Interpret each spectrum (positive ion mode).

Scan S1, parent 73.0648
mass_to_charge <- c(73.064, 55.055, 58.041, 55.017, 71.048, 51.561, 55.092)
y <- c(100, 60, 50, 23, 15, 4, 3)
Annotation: C4H9O+; most likely C4H8O as [M+H]+. No structure assigned. It comes off at 9.9 min.
Annotated peaks: m/z 55.055 C4H7+ (H2O lost)
Chance of each structure for C4H8O [M+H]+: 3-methoxyprop-1-ene, C=CCOC: 0.19; Methallyl alcohol, C=C(C)CO: 0.04; other: 0.77

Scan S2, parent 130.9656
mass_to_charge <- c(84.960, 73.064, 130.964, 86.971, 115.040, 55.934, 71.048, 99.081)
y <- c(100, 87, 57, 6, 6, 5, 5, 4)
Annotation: Neutral losses: CH2O2 to 84.960. It comes off at 10.0 min.

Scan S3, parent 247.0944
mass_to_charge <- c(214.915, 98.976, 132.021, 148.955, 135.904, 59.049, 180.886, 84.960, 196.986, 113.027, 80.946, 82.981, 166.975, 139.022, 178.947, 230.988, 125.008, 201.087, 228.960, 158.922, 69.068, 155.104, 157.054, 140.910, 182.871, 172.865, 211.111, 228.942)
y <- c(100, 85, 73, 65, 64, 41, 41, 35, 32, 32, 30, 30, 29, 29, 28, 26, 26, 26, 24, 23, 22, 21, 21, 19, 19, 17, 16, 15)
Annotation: Not annotated. It comes off at 10.2 min.

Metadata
Source: Mus musculus
MS platform: 6545 Q-TOF LC/MS
Preparation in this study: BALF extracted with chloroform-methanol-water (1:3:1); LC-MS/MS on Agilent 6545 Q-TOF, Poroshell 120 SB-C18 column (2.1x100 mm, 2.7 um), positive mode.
Health: healthy
Material: bronchoalveolar lavage fluid
Latitude and longitude as deposited: 40.00 N, 83.02 W
Treatment: untreated
Extract: chloroform-methanol-water (1:3:1)
Title: Metadata upload MSV000089900 -GNPS - Untargeted metabolomics of mice BALF (treatment of ARDS with engineered EVs) (POSITIVE mode)
Keywords: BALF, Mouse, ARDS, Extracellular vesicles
